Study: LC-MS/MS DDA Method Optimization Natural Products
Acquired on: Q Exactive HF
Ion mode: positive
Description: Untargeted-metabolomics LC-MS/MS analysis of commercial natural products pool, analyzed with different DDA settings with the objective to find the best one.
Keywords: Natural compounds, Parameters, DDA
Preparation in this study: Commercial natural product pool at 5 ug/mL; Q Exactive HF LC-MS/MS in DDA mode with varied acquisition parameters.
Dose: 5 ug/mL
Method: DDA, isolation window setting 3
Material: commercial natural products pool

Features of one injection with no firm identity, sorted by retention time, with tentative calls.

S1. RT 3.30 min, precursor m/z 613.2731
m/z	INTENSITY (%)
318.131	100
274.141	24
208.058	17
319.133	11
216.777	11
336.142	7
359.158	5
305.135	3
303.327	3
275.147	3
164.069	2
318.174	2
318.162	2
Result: Ion formula probably C30H42N2NaO10+. Likely class: Carboxylic acids and derivatives.
Annotated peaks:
m/z 208.058 C8H11NNaO4+
m/z 318.131 C15H21NNaO5+
m/z 336.142 C15H23NNaO6+
m/z 359.158 C17H24N2NaO5+

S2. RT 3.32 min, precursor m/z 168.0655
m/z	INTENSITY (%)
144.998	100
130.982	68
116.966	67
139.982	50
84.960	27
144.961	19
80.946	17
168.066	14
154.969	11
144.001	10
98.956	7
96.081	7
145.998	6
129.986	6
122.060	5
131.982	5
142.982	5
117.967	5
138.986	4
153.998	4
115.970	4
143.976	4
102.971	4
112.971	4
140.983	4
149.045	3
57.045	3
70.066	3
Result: Ion formula probably C8H10NO3+. Another ion of the same compound would help confirm this. Some main peaks are unassigned, so the spectrum may be mixed.

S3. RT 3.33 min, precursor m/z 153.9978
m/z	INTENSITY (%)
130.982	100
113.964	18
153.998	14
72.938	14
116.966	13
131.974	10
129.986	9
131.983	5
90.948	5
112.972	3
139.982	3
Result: Reads as inorganic or metal-containing ion.

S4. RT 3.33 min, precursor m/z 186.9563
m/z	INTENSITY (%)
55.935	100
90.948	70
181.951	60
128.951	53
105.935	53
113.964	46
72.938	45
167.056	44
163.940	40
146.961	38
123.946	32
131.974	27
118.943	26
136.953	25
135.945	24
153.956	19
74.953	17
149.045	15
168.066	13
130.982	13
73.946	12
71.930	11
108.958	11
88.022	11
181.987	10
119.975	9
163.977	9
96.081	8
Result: Reads as inorganic or metal-containing ion.

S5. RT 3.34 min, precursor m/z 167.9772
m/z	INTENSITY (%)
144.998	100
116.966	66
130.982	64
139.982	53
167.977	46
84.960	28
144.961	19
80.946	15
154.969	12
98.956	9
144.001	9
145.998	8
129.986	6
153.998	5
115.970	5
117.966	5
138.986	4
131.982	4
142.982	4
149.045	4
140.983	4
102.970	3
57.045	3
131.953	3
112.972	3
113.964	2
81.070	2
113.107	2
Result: Reads as inorganic or metal-containing ion.

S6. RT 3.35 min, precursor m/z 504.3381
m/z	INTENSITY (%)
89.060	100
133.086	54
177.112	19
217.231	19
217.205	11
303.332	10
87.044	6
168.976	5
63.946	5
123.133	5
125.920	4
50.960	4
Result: [M+NH4]+ of C22H46O11; best candidate, uncertain: CCOCCOCCOCCOCCOCCOCCOCCOCCOCCOCCO. Likely class: Organooxygen compounds.
Annotated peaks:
m/z 87.044 C4H7O2+
m/z 89.060 C4H9O2+
m/z 133.086 C6H13O3+
m/z 177.112 C8H17O4+
Possible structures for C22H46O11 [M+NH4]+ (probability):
0.60 CCOCCOCCOCCOCCOCCOCCOCCOCCOCCOCCO
0.03 OCCOCCOCCOCCOCCCCOCCOCCOCCOCCOCCO
0.37 none of these

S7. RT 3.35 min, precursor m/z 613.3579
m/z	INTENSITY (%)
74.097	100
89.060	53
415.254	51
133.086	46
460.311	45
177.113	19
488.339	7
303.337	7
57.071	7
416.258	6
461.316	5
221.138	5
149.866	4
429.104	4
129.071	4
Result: Low-mass fragments fit 133.086 C6H13O3+, 89.060 C4H9O2+, 74.097 C4H12N+.

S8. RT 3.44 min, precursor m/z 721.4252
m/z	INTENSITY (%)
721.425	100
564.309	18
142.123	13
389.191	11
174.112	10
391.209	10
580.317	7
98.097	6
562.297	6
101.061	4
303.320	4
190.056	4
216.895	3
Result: Composition C36H62N2NaO11+; not identified further. Likely class: Organooxygen compounds.
Annotated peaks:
m/z 98.097 C6H12N+
m/z 101.061 C5H9O2+
m/z 142.123 C8H16NO+
m/z 174.112 C8H16NO3+
m/z 721.425 C36H62N2NaO11+ (precursor)

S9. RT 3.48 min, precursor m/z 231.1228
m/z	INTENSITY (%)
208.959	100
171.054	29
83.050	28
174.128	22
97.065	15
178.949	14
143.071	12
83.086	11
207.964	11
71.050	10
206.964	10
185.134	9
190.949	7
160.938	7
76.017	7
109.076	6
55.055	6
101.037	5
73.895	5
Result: Composition C11H19O5+; not identified further. A better scan would help confirm this. Some main peaks are unassigned, so the spectrum may be mixed.

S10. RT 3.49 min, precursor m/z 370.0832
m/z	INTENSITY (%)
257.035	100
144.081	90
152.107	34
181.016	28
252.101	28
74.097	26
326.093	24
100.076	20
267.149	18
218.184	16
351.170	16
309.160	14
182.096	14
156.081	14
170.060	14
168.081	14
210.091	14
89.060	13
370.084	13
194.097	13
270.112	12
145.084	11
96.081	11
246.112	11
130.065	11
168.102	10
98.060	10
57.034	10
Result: Likely formula C16H17N3O4S ([M+Na]+, ion C16H17N3NaO4S+). A better scan would help confirm this.
Annotated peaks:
m/z 57.034 C3H5O+
m/z 74.097 C4H12N+
m/z 96.081 C6H10N+
m/z 98.060 C5H8NO+
m/z 100.076 C5H10NO+
m/z 130.065 C9H8N+
m/z 144.081 C10H10N+
m/z 152.107 C9H14NO+
m/z 156.081 C11H10N+
m/z 168.102 C9H14NO2+
m/z 210.091 C14H12NO+ (loss of C2H5N2NaO3S)
m/z 246.112 C14H16NO3+ (loss of C2HN2NaOS)
m/z 270.112 C16H16NO3+ (loss of HN2NaOS)
m/z 326.093 C15H17N3NaO2S+ (loss of CO2)
m/z 370.084 C16H17N3NaO4S+ (precursor)

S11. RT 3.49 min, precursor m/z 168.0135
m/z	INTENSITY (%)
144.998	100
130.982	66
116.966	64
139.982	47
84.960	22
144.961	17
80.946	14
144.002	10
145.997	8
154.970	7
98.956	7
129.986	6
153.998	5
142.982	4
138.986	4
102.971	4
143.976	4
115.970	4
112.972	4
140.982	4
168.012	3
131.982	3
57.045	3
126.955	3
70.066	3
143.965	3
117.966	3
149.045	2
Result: Reads as inorganic or metal-containing ion.

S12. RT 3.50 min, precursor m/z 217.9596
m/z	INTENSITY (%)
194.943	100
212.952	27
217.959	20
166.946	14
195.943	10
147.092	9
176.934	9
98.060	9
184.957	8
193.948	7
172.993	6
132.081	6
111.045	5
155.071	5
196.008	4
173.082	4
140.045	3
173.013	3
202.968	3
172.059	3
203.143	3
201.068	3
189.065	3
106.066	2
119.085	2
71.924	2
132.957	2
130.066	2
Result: Reads as inorganic or metal-containing ion. A better scan would help confirm this.

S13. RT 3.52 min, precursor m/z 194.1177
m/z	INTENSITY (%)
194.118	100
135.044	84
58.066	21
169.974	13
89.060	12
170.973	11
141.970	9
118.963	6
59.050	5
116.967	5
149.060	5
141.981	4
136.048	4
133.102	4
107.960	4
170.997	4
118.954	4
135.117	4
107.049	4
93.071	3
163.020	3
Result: Ion formula probably C11H16NO2+.
Annotated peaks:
m/z 58.066 C3H8N+ (loss of C8H8O2)
m/z 59.050 C3H7O+ (loss of C8H9NO)
m/z 107.049 C7H7O+ (loss of C4H9NO)
m/z 133.102 C10H13+ (loss of CH3NO2)
m/z 135.044 C8H7O2+ (loss of C3H9N)
m/z 135.117 C10H15+ (loss of CHNO2)
m/z 149.060 C9H9O2+ (loss of C2H7N)
m/z 194.118 C11H16NO2+ (precursor)
Possible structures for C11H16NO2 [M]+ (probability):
0.47 (3-carboxyphenyl)methyl-trimethylazanium, C[N+](C)(C)Cc1cccc(C(=O)O)c1
0.05 (4-carboxyphenyl)methyl-trimethylazanium, C[N+](C)(C)Cc1ccc(C(=O)O)cc1
0.48 none of these

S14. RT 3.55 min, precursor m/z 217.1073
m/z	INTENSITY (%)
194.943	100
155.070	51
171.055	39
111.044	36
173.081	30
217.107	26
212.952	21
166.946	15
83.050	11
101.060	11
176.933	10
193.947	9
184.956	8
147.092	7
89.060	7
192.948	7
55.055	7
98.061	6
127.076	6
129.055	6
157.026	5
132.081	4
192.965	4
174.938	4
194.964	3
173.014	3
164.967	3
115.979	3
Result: Composition C10H17O5+; not identified further. A better scan would help confirm this. Some main peaks are unassigned, so the spectrum may be mixed.

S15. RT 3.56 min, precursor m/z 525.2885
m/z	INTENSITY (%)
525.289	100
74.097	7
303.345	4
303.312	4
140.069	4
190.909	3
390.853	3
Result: Composition C22H46NaO12+; not identified further. Another ion of the same compound would help confirm this.

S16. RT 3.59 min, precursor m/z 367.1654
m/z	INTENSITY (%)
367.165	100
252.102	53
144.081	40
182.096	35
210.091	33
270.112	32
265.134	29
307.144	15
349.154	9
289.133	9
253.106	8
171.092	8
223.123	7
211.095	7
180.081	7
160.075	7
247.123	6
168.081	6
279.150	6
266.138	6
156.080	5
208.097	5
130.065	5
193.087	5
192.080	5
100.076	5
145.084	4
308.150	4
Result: Likely formula C21H22N2O4 ([M+H]+, ion C21H23N2O4+).
Annotated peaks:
m/z 100.076 C5H10NO+
m/z 130.065 C9H8N+
m/z 144.081 C10H10N+
m/z 156.080 C11H10N+
m/z 160.075 C10H10NO+
m/z 168.081 C12H10N+ (loss of C9H13NO4)
m/z 171.092 C11H11N2+ (loss of C10H12O4)
m/z 180.081 C13H10N+ (loss of C8H13NO4)
m/z 182.096 C13H12N+ (loss of C8H11NO4)
m/z 192.080 C14H10N+ (loss of C7H13NO4)
m/z 193.087 C11H13O3+ (loss of C10H10N2O)
m/z 208.097 C11H14NO3+ (loss of C10H9NO)
m/z 210.091 C14H12NO+ (loss of C7H11NO3)
m/z 223.123 C15H15N2+ (loss of C6H8O4)
m/z 247.123 C17H15N2+ (loss of C4H8O4)
m/z 252.102 C16H14NO2+ (loss of C5H9NO2)
m/z 265.134 C17H17N2O+ (loss of C4H6O3)
m/z 270.112 C16H16NO3+ (loss of C5H7NO)
m/z 279.150 C18H19N2O+ (loss of C3H4O3)
m/z 289.133 C19H17N2O+ (loss of C2H6O3)
m/z 367.165 C21H23N2O4+ (precursor)

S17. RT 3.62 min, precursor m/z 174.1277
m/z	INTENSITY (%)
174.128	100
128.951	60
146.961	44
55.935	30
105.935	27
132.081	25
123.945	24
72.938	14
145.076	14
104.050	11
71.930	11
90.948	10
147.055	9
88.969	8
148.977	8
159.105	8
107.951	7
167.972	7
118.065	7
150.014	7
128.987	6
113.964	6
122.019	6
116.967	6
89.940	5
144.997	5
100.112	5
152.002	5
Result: Ion formula probably C12H16N+. Some main peaks are unassigned, so the spectrum may be mixed.

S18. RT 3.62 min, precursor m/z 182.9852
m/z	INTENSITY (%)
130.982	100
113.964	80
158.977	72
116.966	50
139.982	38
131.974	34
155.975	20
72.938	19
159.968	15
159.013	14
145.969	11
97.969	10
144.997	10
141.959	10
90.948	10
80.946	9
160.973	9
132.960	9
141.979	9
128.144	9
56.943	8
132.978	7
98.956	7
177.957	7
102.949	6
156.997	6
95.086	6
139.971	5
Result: Reads as inorganic or metal-containing ion.

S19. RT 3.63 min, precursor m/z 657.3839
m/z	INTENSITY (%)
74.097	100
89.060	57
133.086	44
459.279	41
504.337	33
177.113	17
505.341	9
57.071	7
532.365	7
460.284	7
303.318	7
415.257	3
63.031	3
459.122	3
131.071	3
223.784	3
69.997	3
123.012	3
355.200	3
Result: Low-mass fragments fit 133.086 C6H13O3+, 89.060 C4H9O2+.
